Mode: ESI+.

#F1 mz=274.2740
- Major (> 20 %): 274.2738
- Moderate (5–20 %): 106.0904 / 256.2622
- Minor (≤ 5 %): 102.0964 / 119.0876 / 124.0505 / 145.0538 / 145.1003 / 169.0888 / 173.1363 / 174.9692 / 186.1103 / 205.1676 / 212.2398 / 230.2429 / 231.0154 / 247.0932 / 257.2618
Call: The ion is C16H36NO2+. This scan alone may not settle the call. Elutes at 4.9 min.

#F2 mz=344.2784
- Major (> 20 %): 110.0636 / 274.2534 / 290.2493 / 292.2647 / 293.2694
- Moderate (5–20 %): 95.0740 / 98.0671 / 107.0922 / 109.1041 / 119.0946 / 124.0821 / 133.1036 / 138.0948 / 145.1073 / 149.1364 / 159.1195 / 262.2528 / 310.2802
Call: The ion is C19H38NO4+. Elutes at 4.9 min.

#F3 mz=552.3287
- Major (> 20 %): 184.0750 [C5H15NO4P+]
- Moderate (5–20 %): 104.1116 / 185.0793 / 256.0953 [C8H19NO6P+] / 312.1202 [C11H23NO7P+] / 423.2380
- Minor (≤ 5 %): 299.1158 / 326.1354 / 368.1850 [C15H31NO7P+]
Call: A weak lead: LPC 18:2;O2, C26H50NO9P, [M+H]+. Elutes at 5.0 min.

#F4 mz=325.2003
- Major (> 20 %): 151.1129 [C10H15O+] / 191.1082 [C12H15O2+] / 209.1164 / 261.1870 [C17H25O2+ (CH2O2 + H2O lost)]
- Moderate (5–20 %): 107.0903 / 121.1074 / 141.0940 / 145.1059 / 147.0839 / 149.0986 / 163.1138 / 167.1094 / 169.1295 / 173.0984 / 175.0781 / 262.1891 / 271.1663 / 289.1808 [C18H25O3+ (2 H2O lost)]
Call: C18H29O5+; most likely C18H28O5 as [M+H]+. No structure assigned. This scan alone may not settle the call. Elutes at 5.0 min.

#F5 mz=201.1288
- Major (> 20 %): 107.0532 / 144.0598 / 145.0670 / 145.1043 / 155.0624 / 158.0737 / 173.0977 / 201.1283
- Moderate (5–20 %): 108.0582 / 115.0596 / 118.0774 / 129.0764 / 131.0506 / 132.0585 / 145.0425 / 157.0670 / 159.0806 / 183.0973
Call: Losses from the precursor: C4H8 to 145.0670. No formula scored well. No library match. Elutes at 5.1 min.

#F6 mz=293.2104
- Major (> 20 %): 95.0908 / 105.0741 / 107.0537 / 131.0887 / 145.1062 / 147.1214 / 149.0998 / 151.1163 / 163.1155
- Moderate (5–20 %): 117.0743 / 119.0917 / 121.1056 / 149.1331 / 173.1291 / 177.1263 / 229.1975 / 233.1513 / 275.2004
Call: The ion is C18H29O3+. This scan alone may not settle the call. Some main peaks are unassigned, so the spectrum may be mixed. Elutes at 5.2 min.

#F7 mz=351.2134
- Major (> 20 %): 207.1012 [C10H16NaO3+] / 263.1269 [C13H20NaO4+ (C5H12O lost)]
- Moderate (5–20 %): 165.0494 / 204.1149 / 208.1080 / 217.1058 [C8H18NaO5+] / 221.1155 [C11H18NaO3+] / 222.1213 / 264.1307 / 275.1915 / 277.1404
- Minor (≤ 5 %): 111.0859 / 163.1127 [C11H15O+] / 179.0732 / 185.1278 / 229.0743 / 247.0869 / 349.1938
Call: C18H32NaO5+; most likely C18H32O5 as [M+Na]+. No structure assigned. This scan alone may not settle the call. Elutes at 5.2 min.

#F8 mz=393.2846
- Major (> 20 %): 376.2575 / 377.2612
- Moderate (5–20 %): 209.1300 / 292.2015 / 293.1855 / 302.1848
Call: Best ion formula, uncertain: C21H37N4O3+. Another ion of the same compound would help confirm this. Elutes at 5.2 min.

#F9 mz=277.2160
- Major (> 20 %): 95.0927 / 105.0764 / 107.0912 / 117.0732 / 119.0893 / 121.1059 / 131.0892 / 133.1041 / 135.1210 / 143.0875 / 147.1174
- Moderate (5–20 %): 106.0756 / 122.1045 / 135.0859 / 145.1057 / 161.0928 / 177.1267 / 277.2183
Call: Best ion formula, uncertain: C18H29O2+. Some main peaks are unassigned, so the spectrum may be mixed. Elutes at 5.3 min.

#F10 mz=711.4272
- Major (> 20 %): 207.0999 [C10H16NaO3+] / 221.1158 [C11H18NaO3+] / 333.2029 / 367.2078 [C27H27O+]
- Moderate (5–20 %): 205.1210 [C11H18NaO2+] / 208.1036 / 368.2105
- Minor (≤ 5 %): 222.1189 / 279.1200 / 334.2068 / 369.2139
Call: Best ion formula, uncertain: C36H64NaO12+. Elutes at 5.3 min.

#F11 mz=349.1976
- Major (> 20 %): 261.1099 [C13H18NaO4+ (C5H12O lost)] / 263.1247
- Moderate (5–20 %): 137.0625 / 163.1094 [C9H16NaO+] / 207.0986 / 262.1175 [C13H19NaO4+•] / 264.1242
- Minor (≤ 5 %): 135.0803 [C9H11O+] / 145.1049 / 233.1191 / 278.2210
Call: Best ion formula, uncertain: C18H30NaO5+. Another ion of the same compound would help confirm this. Elutes at 5.4 min.

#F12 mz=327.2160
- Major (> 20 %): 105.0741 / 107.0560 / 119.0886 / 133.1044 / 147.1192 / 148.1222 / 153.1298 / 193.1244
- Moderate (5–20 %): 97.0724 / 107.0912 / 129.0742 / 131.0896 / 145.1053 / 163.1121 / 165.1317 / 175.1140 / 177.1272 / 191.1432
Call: Best ion formula, uncertain: C18H31O5+. This scan alone may not settle the call. Some main peaks are unassigned, so the spectrum may be mixed. Elutes at 5.4 min.

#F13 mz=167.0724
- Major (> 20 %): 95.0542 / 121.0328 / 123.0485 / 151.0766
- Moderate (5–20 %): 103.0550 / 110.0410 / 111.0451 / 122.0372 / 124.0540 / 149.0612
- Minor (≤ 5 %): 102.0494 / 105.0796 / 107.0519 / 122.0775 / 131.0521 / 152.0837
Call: Low-mass fragments fit 111.0451 C6H7O2+, 103.0550 C8H7+. No formula scored well. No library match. Elutes at 5.4 min.

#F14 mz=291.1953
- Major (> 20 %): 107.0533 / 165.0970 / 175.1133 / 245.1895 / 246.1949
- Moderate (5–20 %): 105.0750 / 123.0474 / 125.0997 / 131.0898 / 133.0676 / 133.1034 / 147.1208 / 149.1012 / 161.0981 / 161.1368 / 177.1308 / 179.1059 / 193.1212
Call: The ion is C18H27O3+. This scan alone may not settle the call. Some main peaks are unassigned, so the spectrum may be mixed. Elutes at 5.5 min.

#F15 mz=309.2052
- Major (> 20 %): 175.1135 [C12H15O+] / 245.1897 [C17H25O+ (CH2O2 + H2O lost)] / 246.1947
- Moderate (5–20 %): 105.0752 / 107.0529 / 109.0337 / 119.0899 / 123.0478 / 133.1045 / 147.1197 / 151.0778 / 151.1144 / 165.0932 / 177.1289 [C12H17O+] / 193.1222 [C12H17O2+] / 217.1955 [C16H25+ (C2H4O4 lost)] / 273.1822 / 291.1918
Call: The ion is C18H29O4+. This scan alone may not settle the call. Elutes at 5.5 min.
Structure candidates for C18H28O4 [M+H]+, most likely first: CC(C)CC1C(=O)OC2OC3(C)CCC4C(C)CCC1C24O3, p=17%; CCCCC1C(=O)OC2OC3(C)CCC4C(C)CCC1C24O3, p=14%; 16-B1-PhytoP (LMFA02030004), CCC(O)C=CC1=C(CCCCCCCC(=O)O)C(=O)CC1, p=4%; none of these, p=65%

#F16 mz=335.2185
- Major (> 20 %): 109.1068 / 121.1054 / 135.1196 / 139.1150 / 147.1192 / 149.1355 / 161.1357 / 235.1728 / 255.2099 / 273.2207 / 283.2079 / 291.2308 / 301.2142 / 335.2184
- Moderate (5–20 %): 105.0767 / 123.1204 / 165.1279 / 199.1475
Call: Best ion formula, uncertain: C18H32NaO4+. This scan alone may not settle the call. Elutes at 5.5 min.

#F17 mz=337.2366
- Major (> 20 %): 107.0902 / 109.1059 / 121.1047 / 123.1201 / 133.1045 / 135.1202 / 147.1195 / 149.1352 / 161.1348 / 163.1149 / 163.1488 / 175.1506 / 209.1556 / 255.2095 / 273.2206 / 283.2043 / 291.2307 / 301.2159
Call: The ion is C20H33O4+. This scan alone may not settle the call. Some main peaks are unassigned, so the spectrum may be mixed. Elutes at 5.5 min.

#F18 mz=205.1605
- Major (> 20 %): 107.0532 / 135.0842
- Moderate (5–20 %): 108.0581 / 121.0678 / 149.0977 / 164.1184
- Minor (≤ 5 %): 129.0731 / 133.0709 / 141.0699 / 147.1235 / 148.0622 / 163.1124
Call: Low-mass fragments fit 149.0977 C10H13O+. Tentative formulas, best first: C11H25OS+ 0.08. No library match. Elutes at 5.6 min.

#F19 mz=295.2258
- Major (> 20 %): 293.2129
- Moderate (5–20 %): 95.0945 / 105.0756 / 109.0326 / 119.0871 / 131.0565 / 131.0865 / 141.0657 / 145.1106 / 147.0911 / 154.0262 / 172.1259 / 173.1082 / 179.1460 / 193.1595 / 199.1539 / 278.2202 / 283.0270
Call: The ion is C18H31O3+. Elutes at 5.6 min.

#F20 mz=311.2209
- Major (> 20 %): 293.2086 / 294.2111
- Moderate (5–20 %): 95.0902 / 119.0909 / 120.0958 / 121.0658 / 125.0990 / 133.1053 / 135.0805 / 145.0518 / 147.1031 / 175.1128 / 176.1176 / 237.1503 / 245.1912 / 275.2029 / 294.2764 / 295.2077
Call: C18H31O4+; most likely C18H30O4 as [M+H]+. No structure assigned. Elutes at 5.7 min.

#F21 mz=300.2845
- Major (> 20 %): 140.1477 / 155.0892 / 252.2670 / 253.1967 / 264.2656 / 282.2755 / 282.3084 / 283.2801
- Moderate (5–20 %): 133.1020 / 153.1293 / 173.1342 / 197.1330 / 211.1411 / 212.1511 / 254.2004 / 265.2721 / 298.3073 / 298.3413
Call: Losses from the precursor: H2O to 282.2755, 2 H2O to 264.2656. No formula scored well. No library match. Elutes at 5.7 min.

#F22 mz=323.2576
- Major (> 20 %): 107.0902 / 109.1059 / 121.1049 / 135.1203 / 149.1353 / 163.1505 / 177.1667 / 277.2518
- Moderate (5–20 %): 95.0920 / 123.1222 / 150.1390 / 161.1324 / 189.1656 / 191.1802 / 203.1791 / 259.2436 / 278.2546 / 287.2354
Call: The ion is C20H35O3+. This scan alone may not settle the call. Some main peaks are unassigned, so the spectrum may be mixed. Elutes at 5.7 min.

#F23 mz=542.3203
- Major (> 20 %): 104.1118 / 146.9844 [C4H4O4P+] / 483.2479 [C23H41NaO7P+ (C3H9N lost)] / 484.2523
- Moderate (5–20 %): 256.1324 / 257.1270 / 337.2733 / 338.2761 / 359.2530 / 439.2230 [C21H37NaO6P+] / 542.3204 [precursor]
- Minor (≤ 5 %): 105.1188 / 485.2612
Call: C26H50NNaO7P+; most likely C26H50NO7P as [M+Na]+. No structure assigned. Class: Glycerophospholipids. Elutes at 5.8 min.

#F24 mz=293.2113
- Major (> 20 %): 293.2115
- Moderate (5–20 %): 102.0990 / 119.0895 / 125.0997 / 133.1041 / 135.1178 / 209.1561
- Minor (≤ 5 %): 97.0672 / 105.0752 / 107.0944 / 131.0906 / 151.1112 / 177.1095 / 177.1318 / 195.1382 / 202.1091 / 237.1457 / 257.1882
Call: Best ion formula, uncertain: C18H29O3+. Elutes at 5.9 min.

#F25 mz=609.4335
- Major (> 20 %): 183.1499 [C10H19N2O+] / 211.1450 [C11H19N2O2+] / 324.2254 [C12H30N5O5+] / 409.2820 [C21H37N4O4+]
- Moderate (5–20 %): 197.1309 / 201.1595 / 202.1623 / 212.1482 / 310.2113 / 323.2389 [C23H31O+] / 325.2301 / 410.2833
- Minor (≤ 5 %): 326.2362 / 395.2715 / 607.3562
Call: C31H57N6O6+; most likely C31H56N6O6 as [M+H]+. No structure assigned. Elutes at 5.9 min.
Structure candidates for C31H56N6O6 [M+H]+, most likely first: CCC(C)C(NC(=O)C1CCCN1)C(=O)NC(CC(C)C)C(=O)NC(C)(C)C(=O)N1CCCC1C(=O)NC(CO)C(C)C, p=13%; none of these, p=87%

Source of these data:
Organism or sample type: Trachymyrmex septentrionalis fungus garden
Acquired on: maXis
Study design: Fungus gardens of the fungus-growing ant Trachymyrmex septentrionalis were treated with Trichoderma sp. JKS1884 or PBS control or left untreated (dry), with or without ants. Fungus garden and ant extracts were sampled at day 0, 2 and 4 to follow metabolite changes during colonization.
Time: day 0
Material: fungus garden
Treatment: Trichoderma sp. JKS1884
Extract: dichloromethane:methanol 2:1
Project: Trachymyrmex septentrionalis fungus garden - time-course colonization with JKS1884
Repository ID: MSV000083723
